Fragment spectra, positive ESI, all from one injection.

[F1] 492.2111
- Weak (below 25%): 86.097 [C5H12N+],159.092 [C10H11N2+],182.081,215.139 [C10H19N2O3+],216.142,230.159,236.148,263.139,311.138 [C18H19N2O3+],345.145 [C18H21N2O5+]
- Strong (above 25% of base peak): 120.081 [C8H10N+],136.076 [C8H10NO+],229.155 [C11H21N2O3+],283.144 [C17H19N2O2+]
Call: [M+H]+ of C27H29N3O6; a weak lead is Tyr-Phe-Tyr, NC(Cc1ccc(O)cc1)C(=O)NC(Cc1ccccc1)C(=O)NC(Cc1ccc(O)cc1)C(=O)O or something close to it. (p = 0.52). RT 2.4 min.
Possible structures for C27H29N3O6 [M+H]+ (probability): Tyr-Phe-Tyr, NC(Cc1ccc(O)cc1)C(=O)NC(Cc1ccccc1)C(=O)NC(Cc1ccc(O)cc1)C(=O)O 0.27 | Phe-Tyr-Tyr, NC(Cc1ccccc1)C(=O)NC(Cc1ccc(O)cc1)C(=O)NC(Cc1ccc(O)cc1)C(=O)O 0.09 | something else 0.64

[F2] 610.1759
- Weak (below 25%): 89.060 [C4H9O2+],180.074 [C6H11N3NaO2+],298.079,299.064,338.145,390.107,406.102,434.097,452.107
- Strong (above 25% of base peak): 270.085,271.069,316.090,474.160,610.176 [precursor]
Call: Ion formula probably C26H29N5NaO11+. Another ion of the same compound would help confirm this. (p = 0.75). RT 2.5 min.

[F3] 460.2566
- Weak (below 25%): 132.081 [C9H10N+],146.060 [C9H8NO+],159.092 [C10H11N2+],185.165 [C10H21N2O+],211.144 [C11H19N2O2+],230.129 [C13H16N3O+],460.257 [precursor]
- Strong (above 25% of base peak): 86.097 [C5H12N+],157.134 [C8H17N2O+],185.129 [C9H17N2O2+],188.071 [C11H10NO2+],205.097 [C11H13N2O2+],256.166 [C12H22N3O3+],276.134 [C14H18N3O3+]
Call: Ion C23H34N5O5+, likely [M+H]+ of C23H33N5O5; structure open. (p = 0.88). RT 2.5 min.
Possible structures for C23H33N5O5 [M+H]+ (probability): CC(C)CC(N)C(=O)NC(C)C(=O)NC(C)C(=O)NC(Cc1c[nH]c2ccccc12)C(=O)O (in silico) 0.05 | CCC(C)C(NC(=O)C(C)N)C(=O)NC(C)C(=O)NC(Cc1c[nH]c2ccccc12)C(=O)O (in silico) 0.03 | CCC(C)C(N)C(=O)NC(C)C(=O)NC(C)C(=O)NC(Cc1c[nH]c2ccccc12)C(=O)O (in silico) 0.03 | CC(C)CC(NC(=O)C(C)N)C(=O)NC(C)C(=O)NC(Cc1c[nH]c2ccccc12)C(=O)O (in silico) 0.03 | something else 0.86

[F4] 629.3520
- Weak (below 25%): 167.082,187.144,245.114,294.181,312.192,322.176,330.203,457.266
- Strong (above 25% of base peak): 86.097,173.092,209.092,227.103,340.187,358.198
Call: Fragments with one fitting formula: 173.092 C7H13N2O3+, 86.097 C5H12N+. Commonly read as 86.097 (leucine or isoleucine immonium), though other structures fit. No formula scored well. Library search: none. RT 2.5 min.

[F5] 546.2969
- Weak (below 25%): 86.097 [C5H12N+],169.134,173.129,183.113,201.123,314.153,346.180 [C15H28N3O4S+]
- Strong (above 25% of base peak): 104.053 [C4H10NS+],215.139 [C10H19N2O3+]
Call: Ion formula probably C24H44N5O7S+. (p = 0.59). RT 2.5 min.
Possible structures for C24H43N5O7S [M+H]+ (probability): CCC(C)C(NC(=O)C(N)CO)C(=O)NC(CCSC)C(=O)N1CCCC1C(=O)NC(C(=O)O)C(C)C (in silico) 0.12 | something else 0.88

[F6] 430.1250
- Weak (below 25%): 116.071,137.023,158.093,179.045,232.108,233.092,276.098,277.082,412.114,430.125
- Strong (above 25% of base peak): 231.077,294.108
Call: Formula candidates: C20H20N3O8+ (100% of fragment height). The first would be C20H19N3O8 as [M+H]+. If C20H20N3O8+: fragments: 412.114 C20H18N3O7+, 294.108 C13H16N3O5+, 231.077 C12H11N2O3+, 179.045 C8H7N2O3+, 158.093 C6H12N3O2+, 137.023 C7H5O3+, 116.071 C5H10NO2+. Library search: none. RT 2.5 min.

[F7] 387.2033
- Weak (below 25%): 86.097,141.102 [C7H13N2O+],170.060 [C11H8NO+],182.060 [C12H8NO+],199.087,199.108 [C9H15N2O3+],227.103 [C10H15N2O4+],267.149 [C17H19N2O+],284.176 [C17H22N3O+],295.144 [C18H19N2O2+ (C2H8N2O2 lost)],312.170 [C18H22N3O2+ (C2H5NO2 lost)],387.204 [precursor]
- Strong (above 25% of base peak): 144.081 [C10H10N+],171.092 [C11H11N2+]
Call: Ion formula probably C20H27N4O4+. (p = 0.65). RT 2.5 min.

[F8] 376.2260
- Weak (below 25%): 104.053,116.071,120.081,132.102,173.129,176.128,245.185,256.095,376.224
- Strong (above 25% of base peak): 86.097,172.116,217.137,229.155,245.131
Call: Ion formula probably C20H30N3O4+. RT 2.6 min.

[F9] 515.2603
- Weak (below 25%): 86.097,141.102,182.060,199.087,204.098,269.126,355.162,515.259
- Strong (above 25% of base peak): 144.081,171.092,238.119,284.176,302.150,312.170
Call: Fragments with one fitting formula: 171.092 C11H11N2+, 144.081 C10H10N+, 141.102 C7H13N2O+, 86.097 C5H12N+. No formula scored well. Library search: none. RT 2.6 min.

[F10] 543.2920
- Strong (above 25% of base peak): 125.071 [C6H9N2O+],127.087 [C6H11N2O+],155.082 [C7H11N2O2+],159.092 [C10H11N2+],164.118 [C9H14N3+],192.113 [C10H14N3O+],256.145 [C15H18N3O+],259.108 [C14H15N2O3+],276.134 [C14H18N3O3+],284.139 [C16H18N3O2+],341.161 [C18H21N4O3+],373.188 [C19H25N4O4+],430.210,543.294 [precursor]
Call: Ion formula probably C27H39N6O6+. (p = 0.84). RT 2.6 min.

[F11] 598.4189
- Weak (below 25%): 100.112 [C6H14N+],128.071 [C6H10NO2+],182.153 [C11H20NO+],209.165 [C12H21N2O+],227.177 [C12H23N2O2+],228.160 [C12H22NO3+],336.227 [C18H30N3O3+],337.212 [C18H29N2O4+],354.239 [C18H32N3O4+],563.375,581.390 [C30H53N4O7+ (NH3 lost)]
- Strong (above 25% of base peak): 210.149 [C12H20NO2+],580.410 [C30H54N5O6+ (H2O lost)],598.417 [precursor]
Call: Ion C30H56N5O7+, likely [M+H]+ of C30H55N5O7; structure open. (p = 0.89). RT 2.6 min.

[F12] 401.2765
- Weak (below 25%): 213.139 [C14H17N2+]
- Strong (above 25% of base peak): 86.097 [C5H12N+],98.097 [C6H12N+],143.118 [C7H15N2O+],144.081 [C10H10N+],153.102 [C8H13N2O+],171.092 [C11H11N2+],171.113 [C8H15N2O2+],185.165 [C10H21N2O+],189.124 [C8H17N2O3+],231.170 [C11H23N2O3+],241.134,284.176 [C17H22N3O+],312.170
Call: Ion C19H37N4O5+, likely [M+H]+ of C19H36N4O5; structure open. Likely class: Polypeptides. A better scan would help confirm this. (p = 0.82). RT 2.7 min.

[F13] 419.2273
- Weak (below 25%): 84.045 [C4H6NO+],85.040 [C3H5N2O+],86.097 [C5H12N+],130.050 [C5H8NO3+],130.065 [C9H8N+],149.023 [C8H5O3+],158.084,301.154 [C17H21N2O3+]
- Strong (above 25% of base peak): 129.066 [C5H9N2O2+],132.081 [C9H10N+],159.092 [C10H11N2+],187.087 [C11H11N2O+],260.139 [C14H18N3O2+],288.134 [C15H18N3O3+]
Call: [M+H]+ of C21H30N4O5; a weak lead is CCC(C)C(NC(=O)C(Cc1c[nH]c2ccccc12)NC(=O)C(N)C(C)O)C(=O)O or something close to it. (p = 0.52). RT 2.7 min.

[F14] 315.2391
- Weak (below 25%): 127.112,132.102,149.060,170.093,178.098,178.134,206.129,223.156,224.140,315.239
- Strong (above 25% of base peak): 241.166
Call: Formula candidates: C15H31N4O3+ (77% of fragment height). The first would be C15H30N4O3 as [M+H]+. If C15H31N4O3+: fragments: 241.166 C11H21N4O2+, 170.093 C7H12N3O2+. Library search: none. RT 2.7 min.

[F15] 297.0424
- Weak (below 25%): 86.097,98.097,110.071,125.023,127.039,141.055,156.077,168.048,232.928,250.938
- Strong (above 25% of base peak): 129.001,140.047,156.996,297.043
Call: Fragments with one fitting formula: 141.055 C7H9O3+, 127.039 C6H7O3+. No formula scored well. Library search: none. RT 2.7 min.

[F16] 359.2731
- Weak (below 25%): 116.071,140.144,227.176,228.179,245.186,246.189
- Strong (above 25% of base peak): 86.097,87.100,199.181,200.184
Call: Ion C18H36N3O4+, likely [M+H]+ of C18H35N3O4; structure open. What was isolated is the M+1 isotope of that ion. (p = 0.80). RT 2.8 min.

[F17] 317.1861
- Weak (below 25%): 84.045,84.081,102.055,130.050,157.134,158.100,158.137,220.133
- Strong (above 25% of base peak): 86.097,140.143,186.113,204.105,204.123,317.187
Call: Fragments with one fitting formula: 140.143 C9H18N+, 130.050 C5H8NO3+, 102.055 C4H8NO2+, 86.097 C5H12N+, 84.081 C5H10N+, 84.045 C4H6NO+. Commonly read as 86.097 (leucine or isoleucine immonium), though other structures fit. No formula scored well. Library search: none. RT 2.8 min.

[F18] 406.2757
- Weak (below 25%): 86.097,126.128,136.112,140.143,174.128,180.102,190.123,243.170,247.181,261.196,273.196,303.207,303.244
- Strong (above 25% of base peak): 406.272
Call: Fragments with one fitting formula: 174.128 C12H16N+, 140.143 C9H18N+, 136.112 C9H14N+, 126.128 C8H16N+, 86.097 C5H12N+. Commonly read as 86.097 (leucine or isoleucine immonium), though other structures fit. No formula scored well. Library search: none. RT 2.8 min.

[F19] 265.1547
- Weak (below 25%): 122.060 [C7H8NO+]
- Strong (above 25% of base peak): 116.107 [C6H14NO+],150.055 [C8H8NO2+],265.155 [precursor]
Call: Ion C14H21N2O3+, likely [M+H]+ of C14H20N2O3; structure open. (p = 0.86). RT 2.9 min.

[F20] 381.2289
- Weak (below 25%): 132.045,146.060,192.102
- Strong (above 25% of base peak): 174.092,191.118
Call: The ion at 191.118 would be the monomer if this is a proton-bound dimer. Formula candidates: C22H29N4O2+ (97% of fragment height). The first would be C22H28N4O2 as [M+H]+. If C22H29N4O2+: assigned ions: 192.102 C11H14NO2+, 191.118 C11H15N2O+, 174.092 C11H12NO+, 146.060 C9H8NO+. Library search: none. RT 3.0 min.

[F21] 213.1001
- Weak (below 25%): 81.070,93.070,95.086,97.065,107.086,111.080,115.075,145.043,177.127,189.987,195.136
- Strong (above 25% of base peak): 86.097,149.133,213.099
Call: Fragments with one fitting formula: 107.086 C8H11+, 97.065 C6H9O+, 95.086 C7H11+, 93.070 C7H9+, 86.097 C5H12N+, 81.070 C6H9+. Commonly read as 86.097 (leucine or isoleucine immonium), though other structures fit. No formula scored well. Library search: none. RT 3.0 min.

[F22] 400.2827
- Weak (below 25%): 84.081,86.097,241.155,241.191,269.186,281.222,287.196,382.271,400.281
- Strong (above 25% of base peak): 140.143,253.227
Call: Fragments with one fitting formula: 140.143 C9H18N+. Formula candidates: C20H38N3O5+ (100% of fragment height). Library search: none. RT 3.0 min.

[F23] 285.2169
- Weak (below 25%): 84.081,86.097 [C5H12N+],126.092 [C7H12NO+],126.128 [C8H16N+],130.086,140.143 [C9H18N+],154.086 [C8H12NO2+],172.133 [C9H18NO2+],285.217 [precursor]
- Strong (above 25% of base peak): 186.149 [C10H20NO2+ (C5H9NO lost)]
Call: Ion C15H29N2O3+, likely [M+H]+ of C15H28N2O3; structure open. (p = 0.88). RT 3.0 min.

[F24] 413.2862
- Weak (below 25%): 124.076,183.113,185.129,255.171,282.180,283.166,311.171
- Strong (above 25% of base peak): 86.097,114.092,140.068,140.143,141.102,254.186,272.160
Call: Fragments with one fitting formula: 141.102 C7H13N2O+, 140.143 C9H18N+, 114.092 C6H12NO+, 86.097 C5H12N+. Commonly read as 86.097 (leucine or isoleucine immonium), though other structures fit. No formula scored well. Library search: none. RT 3.1 min.

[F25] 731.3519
- Weak (below 25%): 120.081 [C8H10N+],130.065 [C9H8N+],132.081 [C9H10N+],170.060 [C11H8NO+],217.134 [C13H17N2O+],234.087 [C11H12N3O3+],237.123 [C12H17N2O3+],245.128 [C14H17N2O2+],520.256 [C28H34N5O5+]
- Strong (above 25% of base peak): 159.092 [C10H11N2+],334.176,339.146,381.156,398.183
Call: Ion formula probably C37H47N8O8+. (p = 0.60). RT 3.1 min.

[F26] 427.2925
- Weak (below 25%): 120.081 [C8H10N+],157.134 [C8H17N2O+],185.129 [C9H17N2O2+],296.197 [C15H26N3O3+]
- Strong (above 25% of base peak): 86.097 [C5H12N+],98.097 [C6H12N+],138.091 [C8H12NO+],140.144 [C9H18N+],155.118 [C8H15N2O+],172.133 [C9H18NO2+],211.181 [C12H23N2O+],243.170 [C12H23N2O3+],251.176 [C14H23N2O2+],268.202 [C14H26N3O2+]
Call: Ion C21H39N4O5+, likely [M+H]+ of C21H38N4O5; structure open. (p = 0.77). RT 3.1 min.

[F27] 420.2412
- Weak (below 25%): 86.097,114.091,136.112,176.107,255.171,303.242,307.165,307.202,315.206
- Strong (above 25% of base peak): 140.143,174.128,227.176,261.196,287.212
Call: Fragments with one fitting formula: 174.128 C12H16N+, 140.143 C9H18N+, 136.112 C9H14N+, 114.091 C6H12NO+, 86.097 C5H12N+. No formula scored well. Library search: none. RT 3.1 min.

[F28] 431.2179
- Weak (below 25%): 84.045 [C4H6NO+],86.097 [C5H12N+],101.071 [C4H9N2O+],102.055 [C4H8NO2+],141.102 [C7H13N2O+],225.128 [C16H17O+],249.127 [C18H17O+],284.165 [C18H22NO2+]
- Strong (above 25% of base peak): 129.066 [C5H9N2O2+],130.050 [C5H8NO3+],147.077 [C5H11N2O3+],171.081 [C12H11O+],239.144 [C17H19O+],267.138 [C18H19O2+]
Call: Ion C23H31N2O6+, likely [M+H]+ of C23H30N2O6; structure open. (p = 0.84). RT 3.1 min.

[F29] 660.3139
- Weak (below 25%): 130.065 [C9H8N+],132.081 [C9H10N+],152.082 [C7H10N3O+],170.060 [C11H8NO+],188.071 [C11H10NO2+],234.087 [C11H12N3O3+],284.139 [C16H18N3O2+],339.146,432.192 [C25H26N3O4+],449.218 [C25H29N4O4+]
- Strong (above 25% of base peak): 159.092 [C10H11N2+],263.139 [C14H19N2O3+],381.156 [C20H21N4O4+],398.183 [C20H24N5O4+]
Call: Ion formula probably C34H42N7O7+. (p = 0.76). RT 3.1 min.

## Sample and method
Organism: Amycolatopsis
Acquired on: Q-Exactive
Preparation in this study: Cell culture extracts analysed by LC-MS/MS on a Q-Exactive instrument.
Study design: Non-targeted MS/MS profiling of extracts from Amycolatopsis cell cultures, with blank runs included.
Material: cell culture extract
Method: Q-Exactive LC-MS/MS
Data set: Amycolatopsis Extracts
Tags: Amycolatopsis, LC-MS/MS, extracts
